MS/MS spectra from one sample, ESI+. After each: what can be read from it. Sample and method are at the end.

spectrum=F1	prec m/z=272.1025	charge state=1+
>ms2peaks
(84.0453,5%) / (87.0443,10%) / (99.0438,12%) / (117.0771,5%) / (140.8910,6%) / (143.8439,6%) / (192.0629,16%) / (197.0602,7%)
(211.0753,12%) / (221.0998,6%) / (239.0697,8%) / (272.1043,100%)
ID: Ion formula probably C14H14N3O3+. Another ion of the same compound would help confirm this. It comes off at 37 s.

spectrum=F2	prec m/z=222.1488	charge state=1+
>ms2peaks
(63.0639,3%) / (87.0441,38%) (C4H7O2+) / (136.1122,76%) (C9H14N+) / (222.1490,100%) (precursor)
ID: Ion formula probably C13H20NO2+. It comes off at 107 s.

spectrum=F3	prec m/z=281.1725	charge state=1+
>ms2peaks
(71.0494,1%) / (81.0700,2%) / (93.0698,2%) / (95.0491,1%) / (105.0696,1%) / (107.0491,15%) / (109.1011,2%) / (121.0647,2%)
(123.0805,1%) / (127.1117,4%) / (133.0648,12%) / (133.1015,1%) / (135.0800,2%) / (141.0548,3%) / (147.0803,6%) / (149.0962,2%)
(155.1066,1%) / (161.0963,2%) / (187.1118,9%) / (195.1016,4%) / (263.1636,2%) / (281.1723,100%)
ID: Tentative formulas, best first: C10H26N4O3P+ (100% of fragment height). Small ions: 155.1066 C9H15O2+, 135.0800 C9H11O+, 127.1117 C8H15O+, 109.1011 C8H13+, 105.0696 C8H9+, 81.0700 C6H9+, 71.0494 C4H7O+. It comes off at 190 s.

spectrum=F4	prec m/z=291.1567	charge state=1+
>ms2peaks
(71.0494,5%) (C4H7O+) / (81.0701,3%) (C6H9+) / (93.0698,3%) (C7H9+) / (95.0854,4%) (C7H11+) / (99.0442,3%) (C5H7O2+) / (107.0855,4%) (C8H11+) / (109.0652,4%) (C7H9O+) / (119.0854,3%) (C9H11+)
(123.0803,4%) (C8H11O+) / (125.0961,6%) (C8H13O+) / (127.1116,5%) (C8H15O+) / (135.0803,3%) (C9H11O+) / (145.1013,3%) (C11H13+) / (147.0806,3%) (C10H11O+) / (149.0960,3%) (C10H13O+) / (163.1115,5%) (C11H15O+)
(187.1114,7%) (C13H15O+) / (205.1222,10%) (C13H17O2+) / (255.1746,4%) / (273.1471,3%) / (273.1848,8%) / (291.1567,100%) (precursor)
ID: Ion formula probably C15H24NaO4+. It comes off at 209 s.

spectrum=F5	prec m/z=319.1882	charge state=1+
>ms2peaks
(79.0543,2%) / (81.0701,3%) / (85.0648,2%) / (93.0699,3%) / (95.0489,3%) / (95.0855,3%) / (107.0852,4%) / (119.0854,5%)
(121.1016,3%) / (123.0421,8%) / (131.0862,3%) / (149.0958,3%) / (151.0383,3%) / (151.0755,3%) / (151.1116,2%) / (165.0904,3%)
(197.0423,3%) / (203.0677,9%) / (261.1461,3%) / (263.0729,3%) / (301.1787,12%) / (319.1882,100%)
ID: Precursor loses H2O to 301.1787. Small ions: 151.1116 C10H15O+, 151.0755 C9H11O2+, 149.0958 C10H13O+, 121.1016 C9H13+, 119.0854 C9H11+, 107.0852 C8H11+, 95.0855 C7H11+, 95.0489 C6H7O+, 93.0699 C7H9+, 85.0648 C5H9O+, 81.0701 C6H9+, 79.0543 C6H7+. It comes off at 214 s.

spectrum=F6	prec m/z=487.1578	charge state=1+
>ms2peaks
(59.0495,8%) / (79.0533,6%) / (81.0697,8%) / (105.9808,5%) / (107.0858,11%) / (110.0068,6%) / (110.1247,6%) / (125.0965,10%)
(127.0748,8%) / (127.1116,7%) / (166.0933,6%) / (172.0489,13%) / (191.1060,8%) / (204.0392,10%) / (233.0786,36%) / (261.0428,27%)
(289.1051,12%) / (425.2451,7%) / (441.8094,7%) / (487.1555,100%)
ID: Small ions: 127.1116 C8H15O+, 125.0965 C8H13O+, 107.0858 C8H11+, 81.0697 C6H9+, 59.0495 C3H7O+. It comes off at 239 s.

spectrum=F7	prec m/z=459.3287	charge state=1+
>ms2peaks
(69.0700,4%) (C5H9+) / (71.0858,3%) (C5H11+) / (81.0699,6%) (C6H9+) / (83.0855,3%) (C6H11+) / (89.0598,15%) (C4H9O2+) / (95.0853,6%) (C7H11+) / (97.1009,3%) (C7H13+) / (105.0333,3%) (C7H5O+)
(107.0855,4%) (C8H11+) / (109.1009,5%) (C8H13+) / (119.0857,3%) (C9H11+) / (121.1010,3%) (C9H13+) / (123.1166,3%) (C9H15+) / (133.0855,6%) (C6H13O3+) / (135.1166,3%) (C10H15+) / (147.1164,3%) (C11H15+)
(149.1326,5%) (C11H17+) / (163.0748,5%) (C10H11O2+) / (191.1787,3%) (C14H23+) / (315.0951,3%) / (441.3318,3%) / (459.3289,100%) (precursor)
ID: C23H48NaO7+; most likely C23H48O7 as [M+Na]+. No structure assigned. Another ion of the same compound would help confirm this. It comes off at 326 s.

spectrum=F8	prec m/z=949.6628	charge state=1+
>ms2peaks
(57.0703,32%) (C4H9+) / (71.0859,33%) (C5H11+) / (73.0653,11%) (C4H9O+) / (85.1012,19%) (C6H13+) / (87.0441,18%) (C4H7O2+) / (89.0597,100%) (C4H9O2+) / (99.1171,6%) (C7H15+) / (105.9392,5%)
(117.0905,10%) (C6H13O2+) / (131.0702,7%) (C6H11O3+) / (133.0858,68%) (C6H13O3+) / (147.8447,6%) / (177.1128,12%) (C8H17O4+) / (223.0103,7%) / (327.9313,6%) / (327.9698,6%)
(358.9853,6%) / (432.1647,7%) / (775.5876,7%)
ID: C47H97O18+; most likely C47H96O18 as [M+H]+. No structure assigned. It comes off at 351 s.
Candidates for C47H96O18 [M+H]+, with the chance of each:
  CCCCCCCCCCCCCOCCOCCOCCOCCOCCOCCOCCOCCOCCOCCOCCOCCOCCOCCOCCOCCOCCO (25%)
  CC(C)CCCCCCCCCCOCCOCCOCCOCCOCCOCCOCCOCCOCCOCCOCCOCCOCCOCCOCCOCCOCCO (12%)
  none of these (63%)

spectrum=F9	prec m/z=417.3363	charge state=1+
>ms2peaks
(57.0704,65%) (C4H9+) / (69.0703,41%) (C5H9+) / (71.0859,64%) (C5H11+) / (81.0699,64%) (C6H9+) / (83.0857,60%) (C6H11+) / (85.1013,29%) (C6H13+) / (95.0856,100%) (C7H11+) / (97.1012,36%) (C7H13+)
(107.0854,51%) (C8H11+) / (109.1013,37%) (C8H13+) / (123.0803,30%) (C8H11O+) / (123.1170,37%) (C9H15+) / (133.1013,33%) (C10H13+) / (135.1167,30%) (C10H15+) / (147.1165,37%) (C11H15+) / (157.1009,30%) (C12H13+)
(159.1167,29%) (C12H15+) / (199.1482,30%) (C15H19+) / (269.1901,36%) / (381.3169,82%) / (399.3234,90%) / (417.3332,32%) (precursor)
ID: C27H45O3+; most likely C27H44O3 as [M+H]+. No structure assigned. Likely class: Steroids and steroid derivatives. It comes off at 388 s.
Candidates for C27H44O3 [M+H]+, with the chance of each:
  3beta,26-dihydroxycholest-5-en-7-one, CC(CO)CCCC(C)C1CCC2C3C(=O)C=C4CC(O)CCC4(C)C3CCC12C (7%)
  7-keto-25-hydroxycholesterol, CC(CCCC(C)(C)O)C1CCC2C3C(=O)C=C4CC(O)CCC4(C)C3CCC12C (4%)
  CC(CCC(C)(C)O)C1CCC2C3C(=O)C=C4CC(C)(O)CCC4(C)C3CCC12C (3%)
  none of these (86%)

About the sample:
Organism: Homo sapiens
Instrument: Q Exactive
Material: nasal cavity swab
Extract: ethanol-water (1:1)
Method: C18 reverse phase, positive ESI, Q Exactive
Clinical group: Staphylococcus aureus device infection
Treatment: bacteriophage therapy with antibiotics
Time: day 26
Title: Bacteriophage
MassIVE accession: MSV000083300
